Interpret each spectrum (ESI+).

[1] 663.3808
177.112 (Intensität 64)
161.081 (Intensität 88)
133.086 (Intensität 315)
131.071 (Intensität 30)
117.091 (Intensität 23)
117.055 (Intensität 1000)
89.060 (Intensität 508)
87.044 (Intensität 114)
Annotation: Ion formula probably C29H59O16+. This ion alone may not settle the call. tR 5.4 min.
Annotated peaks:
- m/z 87.044 C4H7O2+
- m/z 89.060 C4H9O2+
- m/z 117.055 C5H9O3+
- m/z 161.081 C7H13O4+
- m/z 177.112 C8H17O4+

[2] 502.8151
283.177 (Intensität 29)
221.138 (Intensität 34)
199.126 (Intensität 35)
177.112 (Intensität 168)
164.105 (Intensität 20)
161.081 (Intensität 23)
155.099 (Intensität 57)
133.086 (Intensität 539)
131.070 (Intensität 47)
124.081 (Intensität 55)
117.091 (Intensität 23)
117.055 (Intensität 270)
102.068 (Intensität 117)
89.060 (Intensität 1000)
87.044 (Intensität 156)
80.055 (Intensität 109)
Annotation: Low-mass fragments fit 117.055 C5H9O3+, 89.060 C4H9O2+, 87.044 C4H7O2+. Often a marker: 89.060 (polyethylene glycol unit); isomers are possible. No formula scored well. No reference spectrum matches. tR 5.6 min.

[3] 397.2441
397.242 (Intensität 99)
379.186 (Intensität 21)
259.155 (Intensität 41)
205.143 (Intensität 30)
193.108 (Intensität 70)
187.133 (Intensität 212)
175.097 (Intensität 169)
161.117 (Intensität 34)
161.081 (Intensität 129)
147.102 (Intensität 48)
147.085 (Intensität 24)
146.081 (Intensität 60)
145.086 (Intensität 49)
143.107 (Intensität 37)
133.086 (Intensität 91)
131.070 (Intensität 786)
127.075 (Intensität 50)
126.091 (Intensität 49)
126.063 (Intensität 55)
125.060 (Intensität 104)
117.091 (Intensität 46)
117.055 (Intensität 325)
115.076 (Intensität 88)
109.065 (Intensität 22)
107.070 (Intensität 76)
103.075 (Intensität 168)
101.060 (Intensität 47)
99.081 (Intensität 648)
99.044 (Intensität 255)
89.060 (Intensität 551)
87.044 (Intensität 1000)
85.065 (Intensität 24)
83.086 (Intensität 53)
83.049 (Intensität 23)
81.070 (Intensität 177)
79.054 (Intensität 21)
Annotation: Ion formula probably C18H37O9+. This ion alone may not settle the call. tR 5.7 min.
Annotated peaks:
- m/z 81.070 C6H9+
- m/z 83.086 C6H11+
- m/z 87.044 C4H7O2+
- m/z 89.060 C4H9O2+
- m/z 99.044 C5H7O2+
- m/z 99.081 C6H11O+
- m/z 101.060 C5H9O2+
- m/z 103.075 C5H11O2+
- m/z 107.070 C4H11O3+
- m/z 115.076 C6H11O2+
- m/z 117.055 C5H9O3+
- m/z 117.091 C6H13O2+
- m/z 125.060 C7H9O2+
- m/z 127.075 C7H11O2+
- m/z 131.070 C6H11O3+
- m/z 145.086 C7H13O3+
- m/z 147.102 C7H15O3+
- m/z 161.081 C7H13O4+
- m/z 175.097 C8H15O4+
- m/z 187.133 C10H19O3+
- m/z 193.108 C8H17O5+
- m/z 397.242 C18H37O9+ (precursor)

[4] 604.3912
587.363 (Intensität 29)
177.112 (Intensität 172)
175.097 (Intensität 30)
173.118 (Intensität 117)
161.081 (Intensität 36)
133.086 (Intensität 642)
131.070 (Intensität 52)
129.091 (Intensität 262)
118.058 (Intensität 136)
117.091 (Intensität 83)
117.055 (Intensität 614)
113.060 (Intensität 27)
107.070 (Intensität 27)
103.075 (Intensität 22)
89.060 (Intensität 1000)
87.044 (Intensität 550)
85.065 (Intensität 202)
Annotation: [M+NH4]+ of C27H54O13; best candidate, uncertain: C=CCOCCOCCOCCOCCOCCOCCOCCOCCOCCOCCOCCOCCO. tR 5.8 min.
Annotated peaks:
- m/z 85.065 C5H9O+
- m/z 87.044 C4H7O2+
- m/z 89.060 C4H9O2+
- m/z 117.055 C5H9O3+
- m/z 117.091 C6H13O2+
- m/z 129.091 C7H13O2+
- m/z 131.070 C6H11O3+
- m/z 173.118 C9H17O3+
- m/z 177.112 C8H17O4+
Candidates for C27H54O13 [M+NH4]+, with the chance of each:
- C=CCOCCOCCOCCOCCOCCOCCOCCOCCOCCOCCOCCOCCO: 55%
- not listed: 45%

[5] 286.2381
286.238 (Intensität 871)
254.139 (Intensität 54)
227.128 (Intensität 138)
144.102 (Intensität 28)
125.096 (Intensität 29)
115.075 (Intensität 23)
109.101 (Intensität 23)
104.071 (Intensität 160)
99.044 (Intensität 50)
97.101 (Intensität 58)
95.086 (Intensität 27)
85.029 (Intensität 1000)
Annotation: Candidate ion formulas, none certain: C16H32NO3+ 0.60. The first would be C16H31NO3 as [M+H]+. If C16H32NO3+: assigned ions: 104.071 C4H10NO2+, 99.044 C5H7O2+, 97.101 C7H13+, 85.029 C4H5O2+. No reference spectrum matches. tR 6.0 min.

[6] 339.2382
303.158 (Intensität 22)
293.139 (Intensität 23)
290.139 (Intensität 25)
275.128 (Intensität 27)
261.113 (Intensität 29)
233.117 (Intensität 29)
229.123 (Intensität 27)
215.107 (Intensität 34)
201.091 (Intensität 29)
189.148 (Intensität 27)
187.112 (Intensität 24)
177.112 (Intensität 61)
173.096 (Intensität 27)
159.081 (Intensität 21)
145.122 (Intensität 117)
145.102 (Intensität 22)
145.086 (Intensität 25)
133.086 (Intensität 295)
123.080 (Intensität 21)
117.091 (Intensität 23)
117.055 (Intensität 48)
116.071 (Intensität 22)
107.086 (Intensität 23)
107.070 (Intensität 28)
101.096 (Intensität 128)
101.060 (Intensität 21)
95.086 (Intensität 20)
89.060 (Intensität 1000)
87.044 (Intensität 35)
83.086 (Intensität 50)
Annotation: [M+H]+ of C16H34O7; best candidate, uncertain: CCCCOCCOCCOCCOCCOCCOCCO. Class: Organooxygen compounds. tR 6.1 min.
Annotated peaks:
- m/z 83.086 C6H11+
- m/z 89.060 C4H9O2+
- m/z 101.096 C6H13O+
- m/z 117.055 C5H9O3+
- m/z 145.122 C8H17O2+ loss of C8H18O5
- m/z 177.112 C8H17O4+ loss of C8H18O3
Candidates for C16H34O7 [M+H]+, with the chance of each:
- CCCCOCCOCCOCCOCCOCCOCCO: 63%
- CCC(C)C(O)COCCOCCOCCOCCOCCO: 4%
- not listed: 33%

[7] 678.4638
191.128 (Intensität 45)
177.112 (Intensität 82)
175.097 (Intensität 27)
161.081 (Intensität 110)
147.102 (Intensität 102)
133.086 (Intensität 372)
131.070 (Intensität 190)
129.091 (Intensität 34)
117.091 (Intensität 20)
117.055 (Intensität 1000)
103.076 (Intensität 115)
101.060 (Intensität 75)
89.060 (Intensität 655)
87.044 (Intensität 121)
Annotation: Ion C31H68NO14+, likely [M+NH4]+ of C31H64O14; structure open. Class: Organooxygen compounds. This scan alone may not settle the call. tR 6.3 min.
Annotated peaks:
- m/z 87.044 C4H7O2+
- m/z 89.060 C4H9O2+
- m/z 101.060 C5H9O2+
- m/z 103.076 C5H11O2+
- m/z 117.055 C5H9O3+
- m/z 131.070 C6H11O3+
- m/z 147.102 C7H15O3+
- m/z 161.081 C7H13O4+
- m/z 177.112 C8H17O4+
- m/z 191.128 C9H19O4+

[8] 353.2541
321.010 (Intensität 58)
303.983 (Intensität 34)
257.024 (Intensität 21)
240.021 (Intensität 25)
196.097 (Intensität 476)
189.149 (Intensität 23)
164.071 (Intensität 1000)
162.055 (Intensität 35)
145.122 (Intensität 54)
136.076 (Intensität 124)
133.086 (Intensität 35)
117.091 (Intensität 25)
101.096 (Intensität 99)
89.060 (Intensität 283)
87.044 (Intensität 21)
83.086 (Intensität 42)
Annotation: Composition C17H37O7+; not identified further. This ion alone may not settle the call. Some main peaks are unassigned, so the spectrum may be mixed. tR 6.6 min.

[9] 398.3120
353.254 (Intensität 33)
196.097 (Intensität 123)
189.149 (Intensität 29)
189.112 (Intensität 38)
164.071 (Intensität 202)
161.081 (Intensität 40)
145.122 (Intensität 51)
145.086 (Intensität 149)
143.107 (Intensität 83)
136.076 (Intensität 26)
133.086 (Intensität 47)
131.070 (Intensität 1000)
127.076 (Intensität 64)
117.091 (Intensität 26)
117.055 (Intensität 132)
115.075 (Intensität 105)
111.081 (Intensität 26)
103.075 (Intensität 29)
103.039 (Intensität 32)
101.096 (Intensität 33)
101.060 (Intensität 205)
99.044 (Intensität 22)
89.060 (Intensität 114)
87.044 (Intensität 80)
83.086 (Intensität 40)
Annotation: Ion formula probably C19H44NO7+. This spectrum alone may not be enough to confirm it. tR 6.6 min.
Annotated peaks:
- m/z 87.044 C4H7O2+
- m/z 89.060 C4H9O2+
- m/z 101.060 C5H9O2+
- m/z 115.075 C6H11O2+
- m/z 117.055 C5H9O3+
- m/z 127.076 C7H11O2+
- m/z 131.070 C6H11O3+
- m/z 143.107 C8H15O2+
- m/z 145.086 C7H13O3+
- m/z 145.122 C8H17O2+
- m/z 161.081 C7H13O4+
Candidates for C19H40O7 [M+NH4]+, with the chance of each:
- CCCCOCCOCCOCCOCCOCCOCCOCCC: 13%
- not listed: 87%

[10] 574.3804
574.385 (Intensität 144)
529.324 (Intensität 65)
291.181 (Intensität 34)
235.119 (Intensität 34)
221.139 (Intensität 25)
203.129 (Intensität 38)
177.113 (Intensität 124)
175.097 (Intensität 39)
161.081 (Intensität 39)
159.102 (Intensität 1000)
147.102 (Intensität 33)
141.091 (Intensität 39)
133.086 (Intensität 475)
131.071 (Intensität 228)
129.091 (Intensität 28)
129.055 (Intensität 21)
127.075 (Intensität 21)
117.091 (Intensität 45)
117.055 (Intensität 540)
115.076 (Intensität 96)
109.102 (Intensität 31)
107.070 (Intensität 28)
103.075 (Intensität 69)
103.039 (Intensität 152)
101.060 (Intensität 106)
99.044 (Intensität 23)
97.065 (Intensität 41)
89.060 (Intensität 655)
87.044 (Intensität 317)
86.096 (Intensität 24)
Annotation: Ion formula probably C26H56NO12+. tR 6.7 min.
Annotated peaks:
- m/z 87.044 C4H7O2+
- m/z 89.060 C4H9O2+
- m/z 97.065 C6H9O+
- m/z 101.060 C5H9O2+
- m/z 103.039 C4H7O3+
- m/z 103.075 C5H11O2+
- m/z 115.076 C6H11O2+
- m/z 117.055 C5H9O3+
- m/z 117.091 C6H13O2+
- m/z 131.071 C6H11O3+
- m/z 159.102 C8H15O3+
- m/z 177.113 C8H17O4+
- m/z 529.324 C24H49O12+ loss of C2H7N
- m/z 574.385 C26H56NO12+ (precursor)

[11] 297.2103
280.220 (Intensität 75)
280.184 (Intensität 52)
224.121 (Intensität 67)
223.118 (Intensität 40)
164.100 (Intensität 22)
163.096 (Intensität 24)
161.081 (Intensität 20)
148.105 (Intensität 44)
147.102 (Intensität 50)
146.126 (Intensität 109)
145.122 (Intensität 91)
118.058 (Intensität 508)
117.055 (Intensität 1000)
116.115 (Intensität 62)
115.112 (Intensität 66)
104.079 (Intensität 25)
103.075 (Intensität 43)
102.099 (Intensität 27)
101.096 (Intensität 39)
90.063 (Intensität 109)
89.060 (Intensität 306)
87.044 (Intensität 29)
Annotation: Low-mass fragments fit 89.060 C4H9O2+. Often a marker: 89.060 (polyethylene glycol unit); isomers are possible. No formula scored well. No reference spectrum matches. tR 7.1 min.

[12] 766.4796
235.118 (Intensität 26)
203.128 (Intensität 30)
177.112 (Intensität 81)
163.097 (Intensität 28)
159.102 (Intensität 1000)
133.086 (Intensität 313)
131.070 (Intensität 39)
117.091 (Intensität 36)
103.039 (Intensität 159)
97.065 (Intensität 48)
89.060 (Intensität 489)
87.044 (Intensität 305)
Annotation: Low-mass fragments fit 159.102 C8H15O3+, 103.039 C4H7O3+, 89.060 C4H9O2+, 87.044 C4H7O2+. Often a marker: 89.060 (polyethylene glycol unit); isomers are possible. No formula scored well. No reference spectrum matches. tR 7.1 min.

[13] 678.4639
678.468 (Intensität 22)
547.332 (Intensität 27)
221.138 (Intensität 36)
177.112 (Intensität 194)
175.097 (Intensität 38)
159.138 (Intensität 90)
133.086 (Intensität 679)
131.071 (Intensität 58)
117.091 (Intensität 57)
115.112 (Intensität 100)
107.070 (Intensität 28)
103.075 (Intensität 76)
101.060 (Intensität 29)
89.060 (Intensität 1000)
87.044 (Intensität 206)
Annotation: Low-mass fragments fit 159.138 C9H19O2+, 131.071 C6H11O3+, 117.091 C6H13O2+, 115.112 C7H15O+, 103.075 C5H11O2+, 89.060 C4H9O2+, 87.044 C4H7O2+. Often a marker: 89.060 (polyethylene glycol unit); isomers are possible. Candidate ion formulas, none certain: C35H70NO7P2+ 0.41. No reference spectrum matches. tR 7.5 min.

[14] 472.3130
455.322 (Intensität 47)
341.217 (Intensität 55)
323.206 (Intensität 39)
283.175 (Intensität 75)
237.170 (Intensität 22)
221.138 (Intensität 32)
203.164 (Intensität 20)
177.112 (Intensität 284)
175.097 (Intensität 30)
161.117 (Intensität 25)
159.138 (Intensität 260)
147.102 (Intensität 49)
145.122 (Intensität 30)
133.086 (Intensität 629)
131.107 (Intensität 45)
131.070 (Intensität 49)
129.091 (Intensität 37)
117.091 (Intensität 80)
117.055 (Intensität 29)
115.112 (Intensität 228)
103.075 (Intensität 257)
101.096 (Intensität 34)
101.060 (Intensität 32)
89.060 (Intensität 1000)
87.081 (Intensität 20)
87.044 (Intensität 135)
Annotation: Ion formula probably C21H46NO10+. This ion alone may not settle the call. tR 7.5 min.
Annotated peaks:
- m/z 87.044 C4H7O2+
- m/z 89.060 C4H9O2+
- m/z 103.075 C5H11O2+
- m/z 115.112 C7H15O+
- m/z 117.091 C6H13O2+
- m/z 131.070 C6H11O3+
- m/z 131.107 C7H15O2+
- m/z 147.102 C7H15O3+
- m/z 159.138 C9H19O2+
- m/z 177.112 C8H17O4+
- m/z 283.175 C12H27O7+ loss of C9H19NO3
- m/z 341.217 C15H33O8+ loss of C6H13NO2

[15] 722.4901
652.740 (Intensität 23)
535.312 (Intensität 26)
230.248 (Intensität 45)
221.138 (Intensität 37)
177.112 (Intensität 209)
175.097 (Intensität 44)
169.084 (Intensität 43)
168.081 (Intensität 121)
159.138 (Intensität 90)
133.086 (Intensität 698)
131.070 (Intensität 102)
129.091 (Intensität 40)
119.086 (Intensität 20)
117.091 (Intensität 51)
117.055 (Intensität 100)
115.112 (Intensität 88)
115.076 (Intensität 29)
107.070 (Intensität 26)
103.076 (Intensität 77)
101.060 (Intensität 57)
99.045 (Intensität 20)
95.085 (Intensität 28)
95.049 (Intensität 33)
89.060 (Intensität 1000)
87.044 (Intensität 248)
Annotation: Low-mass fragments fit 159.138 C9H19O2+, 131.070 C6H11O3+, 117.091 C6H13O2+, 117.055 C5H9O3+, 115.112 C7H15O+, 103.076 C5H11O2+, 101.060 C5H9O2+, 89.060 C4H9O2+, 87.044 C4H7O2+. Often a marker: 89.060 (polyethylene glycol unit); isomers are possible. No formula scored well. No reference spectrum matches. tR 7.5 min.

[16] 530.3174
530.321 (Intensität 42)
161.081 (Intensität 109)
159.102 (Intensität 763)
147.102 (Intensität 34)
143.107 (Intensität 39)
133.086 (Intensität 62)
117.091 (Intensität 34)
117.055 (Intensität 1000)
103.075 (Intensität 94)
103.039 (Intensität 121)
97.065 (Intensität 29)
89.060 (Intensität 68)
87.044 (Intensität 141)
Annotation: Ion C23H48NO12+, likely [M+NH4]+ of C23H44O12; structure open. This scan alone may not settle the call. tR 7.7 min.
Annotated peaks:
- m/z 87.044 C4H7O2+
- m/z 89.060 C4H9O2+
- m/z 103.039 C4H7O3+
- m/z 103.075 C5H11O2+
- m/z 117.055 C5H9O3+
- m/z 159.102 C8H15O3+
- m/z 161.081 C7H13O4+
- m/z 530.321 C23H48NO12+ (precursor)

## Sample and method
Source given for the study: environmental samples
MS platform: Q Exactive
Material: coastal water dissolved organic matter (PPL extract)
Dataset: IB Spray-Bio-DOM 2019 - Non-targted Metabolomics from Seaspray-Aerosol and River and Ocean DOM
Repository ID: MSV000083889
